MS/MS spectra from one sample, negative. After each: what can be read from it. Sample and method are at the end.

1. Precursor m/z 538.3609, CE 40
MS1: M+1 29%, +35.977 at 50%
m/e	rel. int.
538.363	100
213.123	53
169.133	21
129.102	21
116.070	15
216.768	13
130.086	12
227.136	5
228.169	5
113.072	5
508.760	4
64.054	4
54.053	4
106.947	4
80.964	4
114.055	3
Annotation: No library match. Ranked ion formulas (unconfirmed): C27H48N5O6- (score 0.21, explains 71%). Low-mass fragments fit 116.070 C5H10NO2-, 114.055 C5H8NO2-, 113.072 C5H9N2O-. RT 307 s.

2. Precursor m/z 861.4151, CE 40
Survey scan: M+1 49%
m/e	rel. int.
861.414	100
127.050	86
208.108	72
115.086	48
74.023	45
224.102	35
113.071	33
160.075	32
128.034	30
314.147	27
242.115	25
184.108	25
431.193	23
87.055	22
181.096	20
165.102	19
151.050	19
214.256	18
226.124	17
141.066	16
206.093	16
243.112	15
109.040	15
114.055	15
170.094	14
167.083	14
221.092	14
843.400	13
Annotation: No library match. Formula: undetermined. Precursor loses H2O to 843.400. Low-mass fragments fit 128.034 C5H6NO3-, 115.086 C5H11N2O-, 114.055 C5H8NO2-, 87.055 C3H7N2O-, 74.023 C2H4NO2-. Often a marker: 74.023 (glycinate); isomers are possible. RT 307 s.

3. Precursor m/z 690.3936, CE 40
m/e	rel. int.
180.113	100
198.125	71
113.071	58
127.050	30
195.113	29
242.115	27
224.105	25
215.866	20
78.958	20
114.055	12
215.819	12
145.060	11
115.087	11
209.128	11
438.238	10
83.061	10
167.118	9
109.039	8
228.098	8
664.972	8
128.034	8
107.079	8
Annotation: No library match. Formula: undetermined. Low-mass fragments fit 145.060 C5H9N2O3-, 128.034 C5H6NO3-, 115.087 C5H11N2O-, 114.055 C5H8NO2-, 113.071 C5H9N2O-, 83.061 C4H7N2-. RT 301 s.

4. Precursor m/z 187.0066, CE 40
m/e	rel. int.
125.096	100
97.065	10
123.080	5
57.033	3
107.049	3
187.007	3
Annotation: The ion is C7H7O4S-. A better scan would help confirm this. Some main peaks are unassigned, so the spectrum may be mixed. The spectrum may be mixed. RT 308 s.

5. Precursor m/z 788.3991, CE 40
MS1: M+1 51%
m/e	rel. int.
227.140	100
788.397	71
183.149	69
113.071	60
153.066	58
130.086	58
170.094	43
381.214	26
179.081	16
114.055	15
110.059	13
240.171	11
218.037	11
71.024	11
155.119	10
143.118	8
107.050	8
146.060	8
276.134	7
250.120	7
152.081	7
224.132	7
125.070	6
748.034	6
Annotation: Tentatively CCC(C)C(NC(=O)C1CCCN1C(=O)CNC(=O)C1CCCN1C(=O)C(Cc1ccccc1)NC(=O)C1CCCN1C(=O)C(N)Cc1ccc(O)cc1)C(=O)O or a related isomer (C41H55N7O9, [M-H]-). (p = 0.52). RT 305 s.
Peaks: 71.024 C2H3N2O-; 107.050 C7H7O-; 110.059 C6H8NO-; 113.071 C5H9N2O-; 114.055 C5H8NO2-; 125.070 C6H9N2O-; 130.086 C6H12NO2-; 143.118 C7H15N2O-; 146.060 C9H8NO-; 152.081 C7H10N3O-; 153.066 C7H9N2O2-; 155.119 C8H15N2O-; 179.081 C9H11N2O2-; 183.149 C10H19N2O-; 240.171 C12H22N3O2-; 276.134 C14H18N3O3-; 381.214 C23H29N2O3-; 788.397 precursor
Chance of each structure for C41H55N7O9 [M-H]-: CCC(C)C(NC(=O)C1CCCN1C(=O)CNC(=O)C1CCCN1C(=O)C(Cc1ccccc1)NC(=O)C1CCCN1C(=O)C(N)Cc1ccc(O)cc1)C(=O)O: 0.39; CCC(C)C(NC(=O)C1CCCN1C(=O)C(Cc1ccccc1)NC(=O)C1CCCN1C(=O)CNC(=O)C1CCCN1C(=O)C(N)Cc1ccc(O)cc1)C(=O)O: 0.06; CC(C)CC(NC(=O)C1CCCN1C(=O)CNC(=O)C1CCCN1C(=O)C(Cc1ccccc1)NC(=O)C1CCCN1C(=O)C(N)Cc1ccc(O)cc1)C(=O)O (in silico): 0.03; something else: 0.52

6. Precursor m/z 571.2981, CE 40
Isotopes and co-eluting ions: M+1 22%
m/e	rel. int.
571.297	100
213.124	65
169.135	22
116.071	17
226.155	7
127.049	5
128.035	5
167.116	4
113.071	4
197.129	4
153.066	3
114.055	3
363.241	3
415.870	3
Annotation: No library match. Formula: undetermined. Low-mass fragments fit 116.071 C5H10NO2-, 114.055 C5H8NO2-, 113.071 C5H9N2O-. RT 302 s.

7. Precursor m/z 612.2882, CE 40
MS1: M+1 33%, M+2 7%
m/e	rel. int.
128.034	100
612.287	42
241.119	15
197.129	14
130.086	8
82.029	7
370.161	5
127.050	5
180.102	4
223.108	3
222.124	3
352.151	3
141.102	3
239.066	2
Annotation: Ion C27H42N5O11-, likely [M-H]- of C27H43N5O11; structure open. Class: Polypeptides. (p = 0.89). RT 303 s.
Peaks: 82.029 C4H4NO-; 127.050 C5H7N2O2-; 128.034 C5H6NO3-; 130.086 C6H12NO2-; 180.102 C10H14NO2-; 197.129 C10H17N2O2-; 241.119 C11H17N2O4-; 612.287 precursor

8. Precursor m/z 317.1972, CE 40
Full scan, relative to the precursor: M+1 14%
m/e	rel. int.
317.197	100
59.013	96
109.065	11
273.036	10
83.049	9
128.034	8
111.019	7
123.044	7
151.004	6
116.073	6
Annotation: Best ion formula, uncertain: C16H29O6-. (p = 0.75). RT 306 s.
Peaks: 59.013 C2H3O2-; 83.049 C5H7O-; 109.065 C7H9O-; 123.044 C7H7O2-; 317.197 precursor

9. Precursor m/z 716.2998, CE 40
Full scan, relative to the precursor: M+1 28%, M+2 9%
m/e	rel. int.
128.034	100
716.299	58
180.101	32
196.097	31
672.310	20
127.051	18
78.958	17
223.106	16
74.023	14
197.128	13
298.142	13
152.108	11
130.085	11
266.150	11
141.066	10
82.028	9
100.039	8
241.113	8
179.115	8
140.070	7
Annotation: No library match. Formula: undetermined. Low-mass fragments fit 152.108 C9H14NO-, 128.034 C5H6NO3-, 74.023 C2H4NO2-. RT 309 s.

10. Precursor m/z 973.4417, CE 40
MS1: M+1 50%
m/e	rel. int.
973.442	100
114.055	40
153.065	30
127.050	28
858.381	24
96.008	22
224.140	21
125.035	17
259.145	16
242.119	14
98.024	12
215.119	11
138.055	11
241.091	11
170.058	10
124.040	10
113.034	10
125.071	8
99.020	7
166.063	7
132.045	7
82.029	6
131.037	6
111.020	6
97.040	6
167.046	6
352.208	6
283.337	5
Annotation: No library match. Formula: undetermined. Low-mass fragments fit 124.040 C6H6NO2-, 114.055 C5H8NO2-, 113.034 C4H5N2O2-, 98.024 C4H4NO2-, 97.040 C4H5N2O-, 96.008 C4H2NO2-, 82.029 C4H4NO-. RT 307 s.

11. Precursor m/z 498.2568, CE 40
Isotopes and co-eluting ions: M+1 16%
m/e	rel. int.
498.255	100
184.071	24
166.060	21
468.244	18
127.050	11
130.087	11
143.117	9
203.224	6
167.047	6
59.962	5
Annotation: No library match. Formula: undetermined. Precursor loses CH2O to 468.244. Low-mass fragments fit 130.087 C6H12NO2-. RT 300 s.

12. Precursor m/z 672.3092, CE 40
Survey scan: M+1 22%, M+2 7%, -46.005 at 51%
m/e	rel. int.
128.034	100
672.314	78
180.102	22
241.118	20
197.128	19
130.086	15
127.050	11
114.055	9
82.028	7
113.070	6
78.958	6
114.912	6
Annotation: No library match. Formula: undetermined. Low-mass fragments fit 128.034 C5H6NO3-, 114.055 C5H8NO2-. RT 306 s.

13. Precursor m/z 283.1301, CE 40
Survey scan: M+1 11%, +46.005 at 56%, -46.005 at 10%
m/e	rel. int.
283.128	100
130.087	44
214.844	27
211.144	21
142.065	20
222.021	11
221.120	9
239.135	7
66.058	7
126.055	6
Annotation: Best ion formula, uncertain: C13H19N2O5-. This ion alone may not settle the call. (p = 0.60). RT 307 s.
Peaks: 126.055 C6H8NO2-; 130.087 C6H12NO2-; 142.065 C10H8N-; 211.144 C11H19N2O2- (C2O3 lost); 283.128 precursor

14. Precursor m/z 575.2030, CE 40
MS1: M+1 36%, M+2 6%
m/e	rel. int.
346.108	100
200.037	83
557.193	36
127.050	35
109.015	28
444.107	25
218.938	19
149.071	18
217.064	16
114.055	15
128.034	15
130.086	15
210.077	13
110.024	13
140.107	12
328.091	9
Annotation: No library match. Formula: undetermined. Low-mass fragments fit 110.024 C5H4NO2-. RT 303 s.

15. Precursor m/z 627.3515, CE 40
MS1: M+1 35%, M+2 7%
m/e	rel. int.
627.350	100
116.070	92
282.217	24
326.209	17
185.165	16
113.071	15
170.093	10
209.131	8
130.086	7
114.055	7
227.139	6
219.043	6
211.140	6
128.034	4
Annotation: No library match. Formula: undetermined. Low-mass fragments fit 116.070 C5H10NO2-, 114.055 C5H8NO2-, 113.071 C5H9N2O-. RT 308 s.

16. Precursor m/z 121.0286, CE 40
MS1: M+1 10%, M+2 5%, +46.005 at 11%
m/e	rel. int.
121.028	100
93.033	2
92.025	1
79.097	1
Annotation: Ion C7H5O2-, likely [M-H]- of C7H6O2; structure open. (p = 0.89). RT 308 s.
Peaks: 93.033 C6H5O- (CO lost); 121.028 precursor
Chance of each structure for C7H6O2 [M-H]-: 4-hydroxybenzaldehyde, O=Cc1ccc(O)cc1: 0.36; 2-Hydroxybenzaldehyde, O=Cc1ccccc1O: 0.09; 3-Hydroxybenzaldehyde, O=Cc1cccc(O)c1: 0.09; something else: 0.46

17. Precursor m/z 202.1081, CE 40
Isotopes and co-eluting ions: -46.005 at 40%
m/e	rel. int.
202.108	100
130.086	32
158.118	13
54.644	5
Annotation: The ion is C9H16NO4-. (p = 0.98). RT 308 s.
Peaks: 130.086 C6H12NO2- (C3H4O2 lost); 158.118 C8H16NO2- (CO2 lost); 202.108 precursor

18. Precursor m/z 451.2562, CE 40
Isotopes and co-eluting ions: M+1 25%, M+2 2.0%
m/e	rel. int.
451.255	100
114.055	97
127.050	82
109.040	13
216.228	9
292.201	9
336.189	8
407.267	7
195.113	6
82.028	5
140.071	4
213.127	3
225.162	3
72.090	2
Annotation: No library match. Ranked ion formulas (unconfirmed): C22H35N4O6- (score 0.30, explains 84%); C20H40N2O7P- (score 0.09, explains 90%). RT 303 s.

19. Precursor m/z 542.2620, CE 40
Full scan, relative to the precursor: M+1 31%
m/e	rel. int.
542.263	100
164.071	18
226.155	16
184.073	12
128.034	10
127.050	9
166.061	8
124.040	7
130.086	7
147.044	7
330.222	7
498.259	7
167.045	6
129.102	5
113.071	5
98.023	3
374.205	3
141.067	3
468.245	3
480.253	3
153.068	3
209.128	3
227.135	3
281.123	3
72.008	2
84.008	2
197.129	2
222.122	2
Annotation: Best ion formula, uncertain: C24H40N5O7S-. This ion alone may not settle the call. (p = 0.52). RT 307 s.
Peaks: 72.008 C2H2NO2-; 84.008 C3H2NO2-; 98.023 C4H4NO2-; 113.071 C5H9N2O-; 124.040 C6H6NO2-; 127.050 C5H7N2O2-; 128.034 C5H6NO3-; 129.102 C6H13N2O-; 130.086 C6H12NO2-; 141.067 C6H9N2O2-; 147.044 C9H7O2-; 164.071 C9H10NO2-; 166.061 C7H8N3O2-; 167.045 C7H7N2O3-; 197.129 C10H17N2O2-; 209.128 C11H17N2O2-; 222.122 C11H16N3O2-; 226.155 C11H20N3O2-; 227.135 C6H19N4O5-; 281.123 C12H17N4O4-; 542.263 precursor
